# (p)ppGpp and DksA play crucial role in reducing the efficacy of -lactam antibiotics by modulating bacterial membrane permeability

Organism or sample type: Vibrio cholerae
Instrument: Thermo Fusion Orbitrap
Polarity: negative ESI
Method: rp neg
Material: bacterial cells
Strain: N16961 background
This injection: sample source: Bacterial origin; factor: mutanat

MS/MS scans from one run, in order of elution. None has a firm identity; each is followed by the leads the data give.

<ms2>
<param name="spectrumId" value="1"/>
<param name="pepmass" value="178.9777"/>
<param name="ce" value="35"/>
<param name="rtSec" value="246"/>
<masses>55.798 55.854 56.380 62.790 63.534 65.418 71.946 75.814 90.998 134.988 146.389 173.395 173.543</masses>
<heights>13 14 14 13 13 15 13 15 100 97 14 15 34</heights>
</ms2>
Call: Likely inorganic or metal-containing ion. This scan alone may not settle the call. Estimated probability 0.78.

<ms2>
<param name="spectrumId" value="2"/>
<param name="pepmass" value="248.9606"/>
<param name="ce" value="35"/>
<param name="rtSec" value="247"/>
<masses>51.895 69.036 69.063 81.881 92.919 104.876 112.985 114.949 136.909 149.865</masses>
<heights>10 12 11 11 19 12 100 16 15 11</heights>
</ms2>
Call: Likely inorganic or metal-containing ion. This scan alone may not settle the call. Estimated probability 0.78.

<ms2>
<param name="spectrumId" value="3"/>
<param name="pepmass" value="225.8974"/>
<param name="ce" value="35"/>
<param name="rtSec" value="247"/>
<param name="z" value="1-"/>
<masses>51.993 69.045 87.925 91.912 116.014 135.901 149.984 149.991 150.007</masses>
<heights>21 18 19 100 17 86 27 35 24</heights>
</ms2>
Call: Likely inorganic or metal-containing ion. Estimated probability 0.80.

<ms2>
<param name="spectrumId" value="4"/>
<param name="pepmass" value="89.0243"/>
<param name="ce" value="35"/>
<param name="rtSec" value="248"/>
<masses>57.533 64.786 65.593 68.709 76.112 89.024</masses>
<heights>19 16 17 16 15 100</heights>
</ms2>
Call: Tentative composition C3H5O3-. This scan alone may not settle the call.

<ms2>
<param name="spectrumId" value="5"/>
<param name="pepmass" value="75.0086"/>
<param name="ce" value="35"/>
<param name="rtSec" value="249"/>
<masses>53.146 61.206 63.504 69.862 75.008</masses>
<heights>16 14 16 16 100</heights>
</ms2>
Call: The ion is C2H3O3-. This scan alone may not settle the call.

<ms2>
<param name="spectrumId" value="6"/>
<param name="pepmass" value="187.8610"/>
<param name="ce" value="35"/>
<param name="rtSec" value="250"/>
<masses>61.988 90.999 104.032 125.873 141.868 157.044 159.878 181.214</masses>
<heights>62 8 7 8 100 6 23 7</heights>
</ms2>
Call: Likely inorganic or metal-containing ion. This scan alone may not settle the call. Estimated probability 0.78.

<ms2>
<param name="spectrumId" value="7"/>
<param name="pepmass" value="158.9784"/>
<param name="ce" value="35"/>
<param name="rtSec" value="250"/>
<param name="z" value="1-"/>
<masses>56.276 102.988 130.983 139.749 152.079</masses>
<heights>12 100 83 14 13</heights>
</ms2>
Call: Likely magnesium adduct ion: MgC3H3O6-. This scan alone may not settle the call. Estimated probability 0.84.

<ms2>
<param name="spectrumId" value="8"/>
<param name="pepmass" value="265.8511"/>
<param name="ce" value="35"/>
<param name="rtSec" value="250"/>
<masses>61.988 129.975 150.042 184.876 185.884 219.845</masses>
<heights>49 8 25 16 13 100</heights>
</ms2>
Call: Likely inorganic or metal-containing ion. Estimated probability 0.80. The spectrum may be mixed.

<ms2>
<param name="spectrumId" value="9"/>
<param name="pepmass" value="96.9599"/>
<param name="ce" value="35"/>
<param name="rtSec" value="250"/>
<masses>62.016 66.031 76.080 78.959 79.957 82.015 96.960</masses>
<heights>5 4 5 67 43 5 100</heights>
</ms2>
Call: Likely inorganic or metal-containing ion. This scan alone may not settle the call. Estimated probability 0.78.

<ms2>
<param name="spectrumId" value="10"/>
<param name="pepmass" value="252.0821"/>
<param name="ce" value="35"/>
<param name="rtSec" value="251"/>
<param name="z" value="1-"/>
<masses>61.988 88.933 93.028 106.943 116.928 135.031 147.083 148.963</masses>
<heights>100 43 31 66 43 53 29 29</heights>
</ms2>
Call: The ion is C10H11N4O4-. What was isolated is the M+1 isotope of that ion.

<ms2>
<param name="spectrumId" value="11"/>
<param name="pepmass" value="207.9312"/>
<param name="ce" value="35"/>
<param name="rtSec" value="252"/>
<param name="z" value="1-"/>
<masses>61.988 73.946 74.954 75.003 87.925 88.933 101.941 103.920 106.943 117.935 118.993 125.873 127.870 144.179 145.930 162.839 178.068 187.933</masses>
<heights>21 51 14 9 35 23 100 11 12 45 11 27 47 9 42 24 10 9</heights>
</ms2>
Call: Likely inorganic or metal-containing ion. Estimated probability 0.80.

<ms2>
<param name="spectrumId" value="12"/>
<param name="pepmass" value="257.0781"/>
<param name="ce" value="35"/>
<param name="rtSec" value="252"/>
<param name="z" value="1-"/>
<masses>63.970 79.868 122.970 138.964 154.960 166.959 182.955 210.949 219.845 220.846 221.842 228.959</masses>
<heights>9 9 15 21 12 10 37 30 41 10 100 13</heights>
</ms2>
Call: Likely inorganic or metal-containing ion. Estimated probability 0.80. The spectrum may be mixed.

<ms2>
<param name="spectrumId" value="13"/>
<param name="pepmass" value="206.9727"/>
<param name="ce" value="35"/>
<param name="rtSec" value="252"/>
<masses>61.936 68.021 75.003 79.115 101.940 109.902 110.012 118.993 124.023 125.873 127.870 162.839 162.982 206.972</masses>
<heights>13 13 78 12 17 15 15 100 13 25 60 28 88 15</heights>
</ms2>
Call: Likely inorganic or metal-containing ion. Estimated probability 0.80.

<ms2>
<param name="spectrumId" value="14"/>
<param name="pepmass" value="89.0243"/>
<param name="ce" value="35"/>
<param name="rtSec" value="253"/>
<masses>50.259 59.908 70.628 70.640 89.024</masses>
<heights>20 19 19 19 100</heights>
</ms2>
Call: The ion is C3H5O3-. This scan alone may not settle the call.

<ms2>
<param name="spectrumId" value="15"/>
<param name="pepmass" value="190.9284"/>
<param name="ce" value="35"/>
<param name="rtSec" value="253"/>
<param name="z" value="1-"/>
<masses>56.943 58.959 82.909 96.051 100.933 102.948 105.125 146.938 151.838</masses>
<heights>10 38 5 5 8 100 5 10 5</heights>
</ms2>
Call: Likely inorganic or metal-containing ion. Estimated probability 0.80.

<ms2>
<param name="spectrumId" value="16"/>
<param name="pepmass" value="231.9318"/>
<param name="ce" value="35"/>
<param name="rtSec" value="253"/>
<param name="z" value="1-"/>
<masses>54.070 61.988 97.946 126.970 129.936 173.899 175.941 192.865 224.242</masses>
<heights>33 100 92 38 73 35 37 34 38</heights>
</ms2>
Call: Likely inorganic or metal-containing ion. Estimated probability 0.80.

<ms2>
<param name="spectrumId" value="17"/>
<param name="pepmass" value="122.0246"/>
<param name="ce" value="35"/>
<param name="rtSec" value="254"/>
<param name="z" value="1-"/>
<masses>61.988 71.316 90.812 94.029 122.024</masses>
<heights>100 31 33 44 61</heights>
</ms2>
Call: Tentative composition C6H4NO2-. Some main peaks are unassigned, so the spectrum may be mixed.

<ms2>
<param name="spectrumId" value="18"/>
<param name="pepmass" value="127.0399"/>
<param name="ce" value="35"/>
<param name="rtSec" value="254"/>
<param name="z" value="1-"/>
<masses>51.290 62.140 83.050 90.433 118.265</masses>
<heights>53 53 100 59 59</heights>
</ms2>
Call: Tentative composition C6H7O3-. This scan alone may not settle the call. Some main peaks are unassigned, so the spectrum may be mixed.

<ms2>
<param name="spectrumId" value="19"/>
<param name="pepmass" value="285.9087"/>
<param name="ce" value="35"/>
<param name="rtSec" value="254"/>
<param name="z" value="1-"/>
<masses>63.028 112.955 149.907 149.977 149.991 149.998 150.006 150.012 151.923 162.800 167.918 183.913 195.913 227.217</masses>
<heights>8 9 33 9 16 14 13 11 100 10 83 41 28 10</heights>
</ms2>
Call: Likely inorganic or metal-containing ion. Estimated probability 0.80.

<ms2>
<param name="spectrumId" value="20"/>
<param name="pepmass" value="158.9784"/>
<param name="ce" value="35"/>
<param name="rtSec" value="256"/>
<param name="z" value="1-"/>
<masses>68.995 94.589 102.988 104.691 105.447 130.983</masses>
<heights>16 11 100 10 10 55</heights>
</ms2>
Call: Likely magnesium adduct ion: MgC3H3O6-. This scan alone may not settle the call. Estimated probability 0.84.

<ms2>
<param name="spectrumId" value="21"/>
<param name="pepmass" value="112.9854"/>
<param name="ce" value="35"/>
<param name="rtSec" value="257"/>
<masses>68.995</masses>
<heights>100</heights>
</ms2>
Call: [M-H]- of C2HF3O2; best candidate, uncertain: Trifluoroacetic acid, O=C(O)C(F)(F)F. Class: Carboxylic acids and derivatives. Estimated probability 0.51.
Peak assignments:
- 68.995 CF3- (CO2 lost)
Chance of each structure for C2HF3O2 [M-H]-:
- Trifluoroacetic acid, O=C(O)C(F)(F)F: 0.51
- not listed: 0.49

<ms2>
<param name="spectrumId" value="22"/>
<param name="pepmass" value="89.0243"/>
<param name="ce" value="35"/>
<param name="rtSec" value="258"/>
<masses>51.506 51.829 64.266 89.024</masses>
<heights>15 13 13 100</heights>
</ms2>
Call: The ion is C3H5O3-. This scan alone may not settle the call.

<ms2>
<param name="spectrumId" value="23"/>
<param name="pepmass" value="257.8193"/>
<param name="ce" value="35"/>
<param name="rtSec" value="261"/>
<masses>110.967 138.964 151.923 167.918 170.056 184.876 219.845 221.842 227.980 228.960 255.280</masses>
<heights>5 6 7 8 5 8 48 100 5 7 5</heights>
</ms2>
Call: Likely inorganic or metal-containing ion. Estimated probability 0.80.

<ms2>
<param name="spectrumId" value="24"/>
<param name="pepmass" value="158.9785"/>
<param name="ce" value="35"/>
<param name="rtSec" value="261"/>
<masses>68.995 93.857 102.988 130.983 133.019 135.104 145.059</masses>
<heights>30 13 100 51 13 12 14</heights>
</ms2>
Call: Likely magnesium adduct ion: MgC3H3O6-. This scan alone may not settle the call. Estimated probability 0.84.

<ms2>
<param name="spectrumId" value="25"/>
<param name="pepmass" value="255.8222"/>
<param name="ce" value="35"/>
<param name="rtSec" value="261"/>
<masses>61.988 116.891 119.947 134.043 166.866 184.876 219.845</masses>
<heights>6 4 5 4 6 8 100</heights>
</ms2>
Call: Likely inorganic or metal-containing ion. Estimated probability 0.80.
